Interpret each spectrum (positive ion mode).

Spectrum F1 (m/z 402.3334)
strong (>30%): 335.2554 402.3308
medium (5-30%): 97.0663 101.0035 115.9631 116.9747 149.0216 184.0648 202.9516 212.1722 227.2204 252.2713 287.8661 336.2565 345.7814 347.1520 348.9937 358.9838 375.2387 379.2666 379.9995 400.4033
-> Best ion formula, uncertain: C26H44NO2+. A better scan would help confirm this. Much of the strong signal is not assigned to this ion. RT = 12.2 min

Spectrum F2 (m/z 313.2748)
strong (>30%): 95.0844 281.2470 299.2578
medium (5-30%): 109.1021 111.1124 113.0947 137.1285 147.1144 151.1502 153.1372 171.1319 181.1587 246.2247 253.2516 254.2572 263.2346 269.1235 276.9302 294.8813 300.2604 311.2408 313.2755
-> Precursor loses CH4O to 281.2470, C2H4O2 to 253.2516. Assigned ions: 299.2578 C18H35O3+, 281.2470 C18H33O2+. Best ion formula, uncertain: C19H37O3+. Likely class: Fatty Acyls. Confidence 0.59. RT = 12.2 min.
Structure candidates for C19H36O3 [M+H]+, most likely first: 0.06 methyl 8-(5-hexyloxolan-2-yl)octanoate, CCCCCCC1CCC(CCCCCCCC(=O)OC)O1; 0.94 other

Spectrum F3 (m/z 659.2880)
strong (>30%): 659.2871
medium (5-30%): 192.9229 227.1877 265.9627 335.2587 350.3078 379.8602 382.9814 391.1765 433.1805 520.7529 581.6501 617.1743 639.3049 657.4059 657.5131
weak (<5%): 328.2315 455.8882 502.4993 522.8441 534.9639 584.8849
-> Best ion formula, uncertain: C33H50NaO8P2+. Another ion of the same compound would help confirm this. RT = 12.2 min

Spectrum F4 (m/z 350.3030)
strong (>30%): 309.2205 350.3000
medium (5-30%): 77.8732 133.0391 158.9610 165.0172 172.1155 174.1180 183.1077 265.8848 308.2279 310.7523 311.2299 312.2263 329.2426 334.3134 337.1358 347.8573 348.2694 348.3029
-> Best ion formula, uncertain: C22H40NO2+. A better scan would help confirm this. RT = 12.2 min

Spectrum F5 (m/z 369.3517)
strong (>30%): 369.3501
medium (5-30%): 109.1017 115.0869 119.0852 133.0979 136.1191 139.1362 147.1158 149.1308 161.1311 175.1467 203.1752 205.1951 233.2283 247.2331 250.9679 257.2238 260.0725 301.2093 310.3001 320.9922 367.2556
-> Best ion formula, uncertain: C27H45+. A better scan would help confirm this. RT = 12.3 min

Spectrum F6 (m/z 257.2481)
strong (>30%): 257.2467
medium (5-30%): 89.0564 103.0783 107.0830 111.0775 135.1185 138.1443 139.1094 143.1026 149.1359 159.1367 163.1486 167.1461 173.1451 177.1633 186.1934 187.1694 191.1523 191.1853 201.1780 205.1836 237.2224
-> Best ion formula, uncertain: C16H33O2+. RT = 12.4 min

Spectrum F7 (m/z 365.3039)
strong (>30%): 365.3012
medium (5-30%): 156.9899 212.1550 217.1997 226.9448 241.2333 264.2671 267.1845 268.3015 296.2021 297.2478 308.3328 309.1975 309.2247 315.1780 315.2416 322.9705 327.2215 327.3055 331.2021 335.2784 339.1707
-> Best ion formula, uncertain: C21H42NaO3+. Another ion of the same compound would help confirm this. RT = 12.4 min

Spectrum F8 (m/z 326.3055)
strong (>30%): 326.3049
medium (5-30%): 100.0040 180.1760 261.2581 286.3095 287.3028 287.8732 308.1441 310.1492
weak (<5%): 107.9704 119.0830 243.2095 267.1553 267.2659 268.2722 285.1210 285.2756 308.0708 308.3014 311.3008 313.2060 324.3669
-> Best ion formula, uncertain: C20H40NO2+. A better scan would help confirm this. RT = 12.4 min

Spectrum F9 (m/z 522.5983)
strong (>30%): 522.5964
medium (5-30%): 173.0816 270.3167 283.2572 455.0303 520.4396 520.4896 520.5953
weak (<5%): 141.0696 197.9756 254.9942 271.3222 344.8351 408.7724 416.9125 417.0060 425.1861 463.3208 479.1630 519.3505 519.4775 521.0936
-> Best ion formula, uncertain: C36H76N+. RT = 12.4 min

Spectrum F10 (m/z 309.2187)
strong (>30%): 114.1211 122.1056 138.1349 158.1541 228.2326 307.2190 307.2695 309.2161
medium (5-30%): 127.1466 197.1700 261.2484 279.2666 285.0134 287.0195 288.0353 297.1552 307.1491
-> Best ion formula, uncertain: C20H30NaO+. Another ion of the same compound would help confirm this. Much of the strong signal is not assigned to this ion. RT = 12.4 min

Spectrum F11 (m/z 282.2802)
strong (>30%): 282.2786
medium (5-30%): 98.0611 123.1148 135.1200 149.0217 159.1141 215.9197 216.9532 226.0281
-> Best ion formula, uncertain: C18H36NO+. RT = 12.4 min

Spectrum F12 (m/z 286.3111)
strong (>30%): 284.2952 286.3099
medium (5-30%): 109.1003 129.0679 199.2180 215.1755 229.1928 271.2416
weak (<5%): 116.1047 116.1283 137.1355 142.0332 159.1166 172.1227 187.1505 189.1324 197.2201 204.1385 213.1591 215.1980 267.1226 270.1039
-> Best ion formula, uncertain: C18H40NO+. RT = 12.5 min

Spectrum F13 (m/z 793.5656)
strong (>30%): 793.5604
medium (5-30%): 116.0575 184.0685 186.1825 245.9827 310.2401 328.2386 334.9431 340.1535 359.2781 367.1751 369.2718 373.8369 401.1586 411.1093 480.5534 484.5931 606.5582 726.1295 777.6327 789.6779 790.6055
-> Best ion formula, uncertain: C44H83NaO8P+. Another ion of the same compound would help confirm this. RT = 12.5 min

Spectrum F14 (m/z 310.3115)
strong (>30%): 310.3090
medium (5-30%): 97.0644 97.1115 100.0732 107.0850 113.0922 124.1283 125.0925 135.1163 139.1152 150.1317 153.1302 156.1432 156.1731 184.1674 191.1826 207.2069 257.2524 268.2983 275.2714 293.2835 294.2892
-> Precursor loses NH3 to 293.2835, H2O + NH3 to 275.2714, C2H2O to 268.2983. Best ion formula, uncertain: C20H40NO+. RT = 12.6 min

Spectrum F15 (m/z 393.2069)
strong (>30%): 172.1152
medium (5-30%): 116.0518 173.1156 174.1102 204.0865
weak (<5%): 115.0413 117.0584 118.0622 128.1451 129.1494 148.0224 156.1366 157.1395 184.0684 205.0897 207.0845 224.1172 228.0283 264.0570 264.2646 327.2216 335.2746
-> Ion C18H37N2OS3+, likely [M+H]+ of C18H36N2OS3; structure open. Confidence 0.86. RT = 12.6 min.
Structure candidates for C18H36N2OS3 [M+H]+, most likely first: 0.19 CCCCN(CCCC)C(=O)SSC(=S)N(CCCC)CCCC (in silico); 0.81 other

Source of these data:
Source given for the study: mixed oral bacterial isolates
Acquired on: maXis
Material: biofilm extract
Data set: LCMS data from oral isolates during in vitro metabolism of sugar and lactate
Tags: oral bacteria
Repository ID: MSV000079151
